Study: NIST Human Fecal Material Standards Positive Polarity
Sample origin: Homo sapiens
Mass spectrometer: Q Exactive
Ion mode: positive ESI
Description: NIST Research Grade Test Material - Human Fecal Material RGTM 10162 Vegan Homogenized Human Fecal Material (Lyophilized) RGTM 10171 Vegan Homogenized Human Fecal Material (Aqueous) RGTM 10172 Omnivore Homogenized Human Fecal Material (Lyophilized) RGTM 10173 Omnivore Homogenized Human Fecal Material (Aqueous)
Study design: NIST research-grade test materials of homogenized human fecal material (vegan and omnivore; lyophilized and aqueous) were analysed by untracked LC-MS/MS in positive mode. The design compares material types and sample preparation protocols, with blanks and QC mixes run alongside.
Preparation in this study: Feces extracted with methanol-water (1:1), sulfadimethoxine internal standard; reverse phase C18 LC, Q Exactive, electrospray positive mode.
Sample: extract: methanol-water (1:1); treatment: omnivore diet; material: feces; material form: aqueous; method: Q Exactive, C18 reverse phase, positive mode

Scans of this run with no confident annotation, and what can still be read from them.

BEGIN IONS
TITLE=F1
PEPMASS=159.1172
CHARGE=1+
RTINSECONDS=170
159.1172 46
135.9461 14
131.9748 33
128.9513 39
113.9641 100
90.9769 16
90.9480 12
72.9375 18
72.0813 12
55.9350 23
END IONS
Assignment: Ion formula C12H15+; adduct and structure open. Possibly formed in the source. Some main peaks are unassigned, so the spectrum may be mixed.

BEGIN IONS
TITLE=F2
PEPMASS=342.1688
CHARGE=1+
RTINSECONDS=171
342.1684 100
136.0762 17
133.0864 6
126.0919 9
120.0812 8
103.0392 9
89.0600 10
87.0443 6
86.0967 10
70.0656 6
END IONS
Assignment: Tentative formulas, best first: C13H29NO7P+, score 0.81. The first would be C13H28NO7P as [M+H]+. Under C13H29NO7P+: fragments: 136.0762 C8H10NO+, 133.0864 C6H13O3+, 126.0919 C7H12NO+, 120.0812 C8H10N+, 103.0392 C4H7O3+, 89.0600 C4H9O2+, 87.0443 C4H7O2+, 86.0967 C5H12N+, 70.0656 C4H8N+. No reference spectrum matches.

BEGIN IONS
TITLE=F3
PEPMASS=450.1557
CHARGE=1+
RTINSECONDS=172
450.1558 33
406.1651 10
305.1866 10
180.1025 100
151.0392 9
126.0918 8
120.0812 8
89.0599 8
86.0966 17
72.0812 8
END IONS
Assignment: Ion C25H24NO7+, likely [M+H]+ of C25H23NO7; structure open.
Assigned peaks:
  m/z 72.0812 C4H10N+
  m/z 86.0966 C5H12N+
  m/z 120.0812 C8H10N+
  m/z 126.0918 C7H12NO+
  m/z 151.0392 C8H7O3+
  m/z 180.1025 C10H14NO2+
  m/z 406.1651 C24H24NO5+ (CO2 lost)
  m/z 450.1558 C25H24NO7+ precursor

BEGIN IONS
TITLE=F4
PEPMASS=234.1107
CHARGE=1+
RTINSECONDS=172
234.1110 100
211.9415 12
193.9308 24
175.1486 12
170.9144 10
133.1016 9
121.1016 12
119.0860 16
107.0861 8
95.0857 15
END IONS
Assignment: Ion C11H17NNaO3+, likely [M+Na]+ of C11H17NO3; structure open. This ion alone may not settle the call.
Assigned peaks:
  m/z 95.0857 C7H11+
  m/z 107.0861 C8H11+
  m/z 119.0860 C9H11+
  m/z 121.1016 C9H13+
  m/z 133.1016 C10H13+
  m/z 234.1110 C11H17NNaO3+ precursor

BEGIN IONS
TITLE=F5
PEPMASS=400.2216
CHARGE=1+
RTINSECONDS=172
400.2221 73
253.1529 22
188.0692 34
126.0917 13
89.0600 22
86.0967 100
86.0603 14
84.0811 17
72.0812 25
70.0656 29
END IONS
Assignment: Ion C20H31N3NaO4+, likely [M+Na]+ of C20H31N3O4; structure open. This ion alone may not settle the call.
Assigned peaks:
  m/z 70.0656 C4H8N+
  m/z 72.0812 C4H10N+
  m/z 84.0811 C5H10N+
  m/z 86.0603 C4H8NO+
  m/z 86.0967 C5H12N+
  m/z 126.0917 C7H12NO+
  m/z 188.0692 C9H11NNaO2+
  m/z 253.1529 C11H22N2NaO3+
  m/z 400.2221 C20H31N3NaO4+ precursor

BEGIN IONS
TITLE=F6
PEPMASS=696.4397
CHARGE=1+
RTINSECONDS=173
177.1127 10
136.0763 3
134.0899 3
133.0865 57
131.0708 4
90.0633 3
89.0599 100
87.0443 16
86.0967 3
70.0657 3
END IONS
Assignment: [M+NH4]+ of C30H62O16, probably HO-PEG15-OH, OCCOCCOCCOCCOCCOCCOCCOCCOCCOCCOCCOCCOCCOCCOCCO.
Chance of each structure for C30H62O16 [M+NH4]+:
  HO-PEG15-OH, OCCOCCOCCOCCOCCOCCOCCOCCOCCOCCOCCOCCOCCOCCOCCO 0.89
  not listed 0.11
Assigned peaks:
  m/z 87.0443 C4H7O2+
  m/z 89.0599 C4H9O2+ (piece *CCOCCO)
  m/z 133.0865 C6H13O3+ (piece *CCOCCOCCO)
  m/z 177.1127 C8H17O4+ (piece *CCOCCOCCOCCO)

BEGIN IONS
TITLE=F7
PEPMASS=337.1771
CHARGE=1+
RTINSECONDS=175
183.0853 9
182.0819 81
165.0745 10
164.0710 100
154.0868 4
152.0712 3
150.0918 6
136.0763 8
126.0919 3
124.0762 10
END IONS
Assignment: Ion C17H25N2O5+, likely [M+H]+ of C17H24N2O5; structure open. A better scan would help confirm this.
Assigned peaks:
  m/z 124.0762 C7H10NO+
  m/z 136.0763 C8H10NO+
  m/z 150.0918 C9H12NO+
  m/z 164.0710 C9H10NO2+
  m/z 182.0819 C9H12NO3+

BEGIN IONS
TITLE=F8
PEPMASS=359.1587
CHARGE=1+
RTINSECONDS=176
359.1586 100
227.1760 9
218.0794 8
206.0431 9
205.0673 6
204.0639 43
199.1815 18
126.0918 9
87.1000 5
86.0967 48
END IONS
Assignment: Ion C17H24N2NaO5+, likely [M+Na]+ of C17H24N2O5; structure open.
Assigned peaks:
  m/z 86.0967 C5H12N+
  m/z 126.0918 C7H12NO+
  m/z 204.0639 C9H11NNaO3+
  m/z 206.0431 C8H9NNaO4+
  m/z 218.0794 C10H13NNaO3+
  m/z 359.1586 C17H24N2NaO5+ precursor

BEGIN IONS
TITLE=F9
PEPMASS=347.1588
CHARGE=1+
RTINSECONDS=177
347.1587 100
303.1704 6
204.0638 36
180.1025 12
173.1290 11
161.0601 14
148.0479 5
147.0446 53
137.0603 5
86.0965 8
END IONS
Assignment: Precursor loses CO2 to 303.1704. Low-mass fragments fit 173.1290 C8H17N2O2+, 137.0603 C8H9O2+, 86.0965 C5H12N+. Possible markers: 86.0965 (leucine or isoleucine immonium). No formula scored well. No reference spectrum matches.

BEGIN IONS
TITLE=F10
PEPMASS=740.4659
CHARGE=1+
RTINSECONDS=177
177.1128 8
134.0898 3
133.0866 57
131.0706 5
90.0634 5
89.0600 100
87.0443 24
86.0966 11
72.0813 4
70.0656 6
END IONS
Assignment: [M+NH4]+ of C32H66O17, probably HO-PEG16-OH, OCCOCCOCCOCCOCCOCCOCCOCCOCCOCCOCCOCCOCCOCCOCCOCCO.
Chance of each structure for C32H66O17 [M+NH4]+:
  HO-PEG16-OH, OCCOCCOCCOCCOCCOCCOCCOCCOCCOCCOCCOCCOCCOCCOCCOCCO 0.82
  not listed 0.18
Assigned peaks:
  m/z 87.0443 C4H7O2+
  m/z 89.0600 C4H9O2+ (piece *CCOCCO)
  m/z 131.0706 C6H11O3+
  m/z 133.0866 C6H13O3+ (piece *CCOCCOCCO)
  m/z 177.1128 C8H17O4+ (piece *CCOCCOCCOCCO)

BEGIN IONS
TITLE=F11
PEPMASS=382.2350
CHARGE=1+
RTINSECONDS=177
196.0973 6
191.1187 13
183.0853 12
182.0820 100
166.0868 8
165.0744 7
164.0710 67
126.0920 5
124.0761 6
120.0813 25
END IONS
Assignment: Tentative composition C19H32N3O5+. A better scan would help confirm this.
Assigned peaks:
  m/z 120.0813 C8H10N+
  m/z 124.0761 C7H10NO+
  m/z 126.0920 C7H12NO+
  m/z 164.0710 C9H10NO2+
  m/z 166.0868 C9H12NO2+
  m/z 182.0820 C9H12NO3+
  m/z 191.1187 C11H15N2O+
  m/z 196.0973 C10H14NO3+

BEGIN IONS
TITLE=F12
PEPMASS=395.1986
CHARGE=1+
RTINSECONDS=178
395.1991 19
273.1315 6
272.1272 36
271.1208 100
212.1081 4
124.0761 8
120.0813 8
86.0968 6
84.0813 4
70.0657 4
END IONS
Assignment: Tentative composition C23H27N2O4+.
Assigned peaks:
  m/z 70.0657 C4H8N+
  m/z 86.0968 C5H12N+
  m/z 120.0813 C8H10N+
  m/z 124.0761 C7H10NO+
  m/z 212.1081 C14H14NO+
  m/z 271.1208 C16H17NO3+•
  m/z 395.1991 C23H27N2O4+ precursor

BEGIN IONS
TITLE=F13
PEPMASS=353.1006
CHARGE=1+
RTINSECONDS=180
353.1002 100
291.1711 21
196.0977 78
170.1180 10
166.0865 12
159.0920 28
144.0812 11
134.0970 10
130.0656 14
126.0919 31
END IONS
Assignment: Ion formula C18H18NaO6+; adduct and structure open. This ion alone may not settle the call. Some main peaks are unassigned, so the spectrum may be mixed.

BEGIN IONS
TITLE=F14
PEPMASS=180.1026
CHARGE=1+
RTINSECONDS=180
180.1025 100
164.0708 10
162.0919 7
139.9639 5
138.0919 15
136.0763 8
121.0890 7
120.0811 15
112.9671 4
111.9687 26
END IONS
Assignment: Ion formula C10H14NO2+; adduct and structure open.
Assigned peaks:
  m/z 120.0811 C8H10N+ (C2H4O2 lost)
  m/z 121.0890 C8H11N+•
  m/z 136.0763 C8H10NO+ (C2H4O lost)
  m/z 138.0919 C8H12NO+ (C2H2O lost)
  m/z 162.0919 C10H12NO+ (H2O lost)
  m/z 164.0708 C9H10NO2+ (CH4 lost)
  m/z 180.1025 C10H14NO2+ precursor

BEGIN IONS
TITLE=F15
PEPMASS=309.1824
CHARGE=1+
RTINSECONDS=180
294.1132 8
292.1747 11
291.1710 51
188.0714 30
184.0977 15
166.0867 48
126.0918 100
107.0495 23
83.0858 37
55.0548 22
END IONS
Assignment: Tentative composition C16H25N2O4+. This ion alone may not settle the call.
Assigned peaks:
  m/z 55.0548 C4H7+
  m/z 83.0858 C6H11+
  m/z 107.0495 C7H7O+
  m/z 126.0918 C7H12NO+
  m/z 166.0867 C9H12NO2+
  m/z 184.0977 C9H14NO3+
  m/z 291.1710 C16H23N2O3+ (H2O lost)

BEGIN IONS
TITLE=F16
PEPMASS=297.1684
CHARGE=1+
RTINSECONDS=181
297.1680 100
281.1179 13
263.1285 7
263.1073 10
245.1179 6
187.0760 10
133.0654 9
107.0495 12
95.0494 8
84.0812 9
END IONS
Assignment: Low-mass fragments fit 107.0495 C7H7O+, 95.0494 C6H7O+, 84.0812 C5H10N+. Possible markers: 84.0812 (lysine or pipecolate immonium). No formula scored well. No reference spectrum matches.

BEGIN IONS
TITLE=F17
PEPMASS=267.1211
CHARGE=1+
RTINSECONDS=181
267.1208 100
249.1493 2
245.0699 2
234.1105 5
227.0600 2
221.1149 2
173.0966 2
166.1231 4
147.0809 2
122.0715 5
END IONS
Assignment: Precursor loses CH2O2 to 221.1149. Low-mass fragments fit 122.0715 C6H8N3+. No formula scored well. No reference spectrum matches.

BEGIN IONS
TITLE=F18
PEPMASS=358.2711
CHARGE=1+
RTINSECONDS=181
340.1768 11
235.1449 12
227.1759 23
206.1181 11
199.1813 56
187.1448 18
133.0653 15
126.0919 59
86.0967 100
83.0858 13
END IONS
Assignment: [M+H]+ of C18H35N3O4; a weak lead is Leu-Leu-Ile, CCC(C)C(NC(=O)C(CC(C)C)NC(=O)C(N)CC(C)C)C(=O)O or something close to it.
Assigned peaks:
  m/z 83.0858 C6H11+
  m/z 86.0967 C5H12N+
  m/z 126.0919 C7H12NO+
  m/z 133.0653 C9H9O+
  m/z 187.1448 C9H19N2O2+
  m/z 199.1813 C11H23N2O+
  m/z 227.1759 C12H23N2O2+

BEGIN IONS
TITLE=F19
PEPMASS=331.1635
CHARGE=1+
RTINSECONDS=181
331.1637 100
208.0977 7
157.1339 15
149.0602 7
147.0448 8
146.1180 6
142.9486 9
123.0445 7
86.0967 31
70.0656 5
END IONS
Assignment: Tentative composition C16H24N2NaO4+. A better scan would help confirm this.
Assigned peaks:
  m/z 70.0656 C4H8N+
  m/z 86.0967 C5H12N+
  m/z 123.0445 C7H7O2+
  m/z 146.1180 C7H16NO2+
  m/z 147.0448 C9H7O2+
  m/z 149.0602 C9H9O2+
  m/z 157.1339 C8H17N2O+
  m/z 208.0977 C11H14NO3+
  m/z 331.1637 C16H24N2NaO4+ precursor

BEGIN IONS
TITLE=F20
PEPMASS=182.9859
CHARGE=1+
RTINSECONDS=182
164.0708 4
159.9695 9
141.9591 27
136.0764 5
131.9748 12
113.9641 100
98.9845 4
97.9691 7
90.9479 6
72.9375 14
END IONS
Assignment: Likely inorganic or metal-containing ion.

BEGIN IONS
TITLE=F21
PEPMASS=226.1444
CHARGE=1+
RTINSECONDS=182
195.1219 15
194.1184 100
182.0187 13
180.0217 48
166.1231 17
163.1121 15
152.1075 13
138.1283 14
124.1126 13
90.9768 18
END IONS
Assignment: Ion C12H20NO3+, likely [M+H]+ of C12H19NO3; structure open.
Assigned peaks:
  m/z 124.1126 C8H14N+
  m/z 138.1283 C9H16N+ (C3H4O3 lost)
  m/z 152.1075 C9H14NO+ (C3H6O2 lost)
  m/z 163.1121 C11H15O+ (CH5NO2 lost)
  m/z 166.1231 C10H16NO+ (C2H4O2 lost)
  m/z 194.1184 C11H16NO2+ (CH4O lost)

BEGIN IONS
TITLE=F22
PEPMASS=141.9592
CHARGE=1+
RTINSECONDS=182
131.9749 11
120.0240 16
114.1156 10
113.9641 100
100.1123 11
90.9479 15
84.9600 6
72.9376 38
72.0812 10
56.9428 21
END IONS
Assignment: Likely inorganic or metal-containing ion.

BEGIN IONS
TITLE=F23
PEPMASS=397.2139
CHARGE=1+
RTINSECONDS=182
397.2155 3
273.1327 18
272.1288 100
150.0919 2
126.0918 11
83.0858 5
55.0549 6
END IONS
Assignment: Tentative composition C23H29N2O4+.
Assigned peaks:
  m/z 55.0549 C4H7+
  m/z 83.0858 C6H11+
  m/z 126.0918 C7H12NO+
  m/z 272.1288 C16H18NO3+
  m/z 397.2155 C23H29N2O4+ precursor

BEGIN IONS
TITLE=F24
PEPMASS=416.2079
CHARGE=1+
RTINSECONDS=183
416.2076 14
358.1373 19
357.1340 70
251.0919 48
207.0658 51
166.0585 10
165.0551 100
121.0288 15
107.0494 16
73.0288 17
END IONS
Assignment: Tentative composition C23H30NO6+.
Assigned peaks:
  m/z 73.0288 C3H5O2+
  m/z 107.0494 C7H7O+
  m/z 121.0288 C7H5O2+
  m/z 165.0551 C9H9O3+
  m/z 207.0658 C11H11O4+
  m/z 251.0919 C13H15O5+
  m/z 357.1340 C20H21O6+ (C3H9N lost)
  m/z 416.2076 C23H30NO6+ precursor

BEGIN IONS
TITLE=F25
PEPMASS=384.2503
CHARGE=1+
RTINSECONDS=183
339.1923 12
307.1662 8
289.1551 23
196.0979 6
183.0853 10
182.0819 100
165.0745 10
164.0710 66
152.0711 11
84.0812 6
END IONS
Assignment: Tentative composition C19H34N3O5+.
Assigned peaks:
  m/z 84.0812 C5H10N+
  m/z 152.0711 C8H10NO2+
  m/z 164.0710 C9H10NO2+
  m/z 182.0819 C9H12NO3+
  m/z 196.0979 C10H14NO3+
  m/z 289.1551 C16H21N2O3+ (C3H13NO2 lost)
  m/z 307.1662 C16H23N2O4+ (C3H11NO lost)
  m/z 339.1923 C17H27N2O5+ (C2H7N lost)

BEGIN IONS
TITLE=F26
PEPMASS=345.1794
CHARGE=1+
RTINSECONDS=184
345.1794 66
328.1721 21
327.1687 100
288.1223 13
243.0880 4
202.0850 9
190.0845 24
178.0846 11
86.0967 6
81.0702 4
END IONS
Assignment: Precursor loses H2O to 327.1687. Low-mass fragments fit 86.0967 C5H12N+. Tentative formulas, best first: C17H26N2NaO4+, score 0.27. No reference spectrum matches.

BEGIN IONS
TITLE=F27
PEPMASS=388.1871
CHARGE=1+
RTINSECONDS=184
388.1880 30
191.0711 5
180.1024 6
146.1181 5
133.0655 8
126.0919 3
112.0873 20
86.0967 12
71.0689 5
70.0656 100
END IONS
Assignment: Tentative formulas, best first: C20H26N3O5+, score 0.50. The first would be C20H25N3O5 as [M+H]+. Under C20H26N3O5+: peaks explained: 191.0711 C11H11O3+, 180.1024 C10H14NO2+, 146.1181 C7H16NO2+, 133.0655 C9H9O+, 112.0873 C5H10N3+, 86.0967 C5H12N+, 70.0656 C4H8N+. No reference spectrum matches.

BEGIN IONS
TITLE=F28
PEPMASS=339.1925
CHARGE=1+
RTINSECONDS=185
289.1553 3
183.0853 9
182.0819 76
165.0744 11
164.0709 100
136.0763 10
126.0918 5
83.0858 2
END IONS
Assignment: Tentative formulas, best first: C17H27N2O5+, score 0.73. Under C17H27N2O5+: fragments: 182.0819 C9H12NO3+, 164.0709 C9H10NO2+, 136.0763 C8H10NO+, 126.0918 C7H12NO+. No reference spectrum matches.

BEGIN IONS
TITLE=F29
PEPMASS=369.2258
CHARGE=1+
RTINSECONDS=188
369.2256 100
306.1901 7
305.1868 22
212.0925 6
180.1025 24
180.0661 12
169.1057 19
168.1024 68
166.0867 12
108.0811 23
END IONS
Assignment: Tentative composition C18H34NaO6+. This ion alone may not settle the call. Some main peaks are unassigned, so the spectrum may be mixed.

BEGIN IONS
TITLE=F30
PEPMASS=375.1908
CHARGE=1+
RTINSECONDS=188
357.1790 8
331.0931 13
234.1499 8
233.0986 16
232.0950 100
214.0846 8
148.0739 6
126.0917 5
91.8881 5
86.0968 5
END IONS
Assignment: Tentative composition C20H27N2O5+.

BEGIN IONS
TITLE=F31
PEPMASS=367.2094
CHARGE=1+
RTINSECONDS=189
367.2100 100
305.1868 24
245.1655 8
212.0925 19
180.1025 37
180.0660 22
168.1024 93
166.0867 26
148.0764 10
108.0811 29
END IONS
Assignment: Tentative composition C18H32NaO6+. This ion alone may not settle the call. Some main peaks are unassigned, so the spectrum may be mixed.

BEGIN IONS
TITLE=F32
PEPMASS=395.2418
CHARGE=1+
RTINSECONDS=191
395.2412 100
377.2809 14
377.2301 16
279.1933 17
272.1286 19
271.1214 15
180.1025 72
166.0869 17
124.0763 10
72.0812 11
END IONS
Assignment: Low-mass fragments fit 124.0763 C7H10NO+, 72.0812 C4H10N+. No formula scored well. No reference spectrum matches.

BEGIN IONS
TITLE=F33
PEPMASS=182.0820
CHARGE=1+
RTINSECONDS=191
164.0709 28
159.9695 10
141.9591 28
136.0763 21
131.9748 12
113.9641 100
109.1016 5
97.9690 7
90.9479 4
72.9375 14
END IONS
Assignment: Tentative composition C9H12NO3+. Some main peaks are unassigned, so the spectrum may be mixed.

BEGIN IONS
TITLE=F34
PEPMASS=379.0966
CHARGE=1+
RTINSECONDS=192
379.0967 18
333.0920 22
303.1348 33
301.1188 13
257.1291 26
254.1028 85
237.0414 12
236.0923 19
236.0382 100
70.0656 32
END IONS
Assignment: Ion C17H19N2O6S+, likely [M+H]+ of C17H18N2O6S; structure open.
Assigned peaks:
  m/z 70.0656 C4H8N+
  m/z 236.0382 C11H10NO3S+
  m/z 236.0923 C12H14NO4+
  m/z 254.1028 C12H16NO5+
  m/z 257.1291 C15H17N2O2+
  m/z 301.1188 C16H17N2O4+ (CH2O2S lost)
  m/z 303.1348 C16H19N2O4+ (CO2S lost)
  m/z 333.0920 C16H17N2O4S+ (CH2O2 lost)
  m/z 379.0967 C17H19N2O6S+ precursor
